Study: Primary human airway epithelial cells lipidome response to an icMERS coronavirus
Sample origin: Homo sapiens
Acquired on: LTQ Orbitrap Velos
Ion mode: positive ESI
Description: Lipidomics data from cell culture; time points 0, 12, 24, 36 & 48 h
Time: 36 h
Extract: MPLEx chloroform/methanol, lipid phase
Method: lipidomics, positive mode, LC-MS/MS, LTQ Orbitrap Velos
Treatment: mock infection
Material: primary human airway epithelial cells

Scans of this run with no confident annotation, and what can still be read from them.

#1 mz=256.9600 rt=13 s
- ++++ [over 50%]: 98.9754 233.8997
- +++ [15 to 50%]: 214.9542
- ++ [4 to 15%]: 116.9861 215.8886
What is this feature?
Reads as inorganic or metal-containing ion. Estimated probability 0.65.

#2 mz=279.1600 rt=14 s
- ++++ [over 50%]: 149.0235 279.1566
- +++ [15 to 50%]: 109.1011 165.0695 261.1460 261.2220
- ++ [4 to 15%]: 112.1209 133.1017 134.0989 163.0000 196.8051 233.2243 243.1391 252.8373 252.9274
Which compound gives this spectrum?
Ion formula probably C16H23O4+. This scan alone may not settle the call.

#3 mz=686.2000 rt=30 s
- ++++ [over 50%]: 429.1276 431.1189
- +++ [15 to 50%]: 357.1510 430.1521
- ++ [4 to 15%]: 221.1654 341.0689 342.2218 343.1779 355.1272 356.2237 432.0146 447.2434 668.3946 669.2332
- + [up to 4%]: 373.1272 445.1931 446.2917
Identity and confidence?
Reads as siloxane background ion. This scan alone may not settle the call. Estimated probability 0.93.

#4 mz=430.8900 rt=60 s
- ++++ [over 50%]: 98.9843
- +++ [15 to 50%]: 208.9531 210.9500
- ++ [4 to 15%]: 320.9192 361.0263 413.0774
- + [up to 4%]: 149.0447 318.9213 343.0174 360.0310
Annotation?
Reads as inorganic or metal-containing ion. Estimated probability 0.80.

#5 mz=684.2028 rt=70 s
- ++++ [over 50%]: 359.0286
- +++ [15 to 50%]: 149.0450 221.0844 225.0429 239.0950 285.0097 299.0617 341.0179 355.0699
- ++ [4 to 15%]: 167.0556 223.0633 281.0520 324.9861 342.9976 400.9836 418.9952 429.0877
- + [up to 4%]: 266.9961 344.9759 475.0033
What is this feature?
Reads as siloxane background ion. Estimated probability 0.95.

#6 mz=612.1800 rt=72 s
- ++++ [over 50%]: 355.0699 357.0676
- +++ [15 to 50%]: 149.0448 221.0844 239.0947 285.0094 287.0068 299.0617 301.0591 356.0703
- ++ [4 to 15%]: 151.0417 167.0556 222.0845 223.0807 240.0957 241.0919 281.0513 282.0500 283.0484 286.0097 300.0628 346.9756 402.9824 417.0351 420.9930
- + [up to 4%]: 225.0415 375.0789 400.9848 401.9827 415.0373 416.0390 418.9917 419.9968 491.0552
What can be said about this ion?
Reads as siloxane background ion. This scan alone may not settle the call. Estimated probability 0.93.

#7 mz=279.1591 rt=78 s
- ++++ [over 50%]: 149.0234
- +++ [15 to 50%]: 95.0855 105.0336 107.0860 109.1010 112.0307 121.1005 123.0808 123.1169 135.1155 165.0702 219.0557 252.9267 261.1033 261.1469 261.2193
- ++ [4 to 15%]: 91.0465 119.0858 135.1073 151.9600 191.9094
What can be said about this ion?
Ion C16H23O4+, likely [M+H]+ of C16H22O4; structure open. Class: Benzene and substituted derivatives. Estimated probability 0.86.
Assigned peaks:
- 165.0702: C13H9+
- 149.0234: C8H5O3+
- 123.1169: C9H15+
- 123.0808: C8H11O+
- 121.1005: C9H13+
- 119.0858: C9H11+
- 109.1010: C8H13+
- 107.0860: C8H11+
- 105.0336: C7H5O+
- 95.0855: C7H11+
Ranked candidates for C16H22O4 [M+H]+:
- Dibutyl phthalate, CCCCOC(=O)c1ccccc1C(=O)OCCCC 13%
- Octyl hydrogen phthalate, CCCCCCCCOC(=O)c1ccccc1C(=O)O 4%
- other 83%

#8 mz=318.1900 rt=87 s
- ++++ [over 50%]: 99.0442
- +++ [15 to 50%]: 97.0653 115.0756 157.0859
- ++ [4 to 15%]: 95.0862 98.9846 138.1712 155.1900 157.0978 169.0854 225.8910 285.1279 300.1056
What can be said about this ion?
Ion C15H28NO6+, likely [M+NH4]+ of C15H24O6; structure open. Estimated probability 0.89.
Assigned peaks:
- 169.0854: C9H13O3+
- 157.0859: C8H13O3+
- 115.0756: C6H11O2+
- 99.0442: C5H7O2+
- 97.0653: C6H9O+
- 95.0862: C7H11+
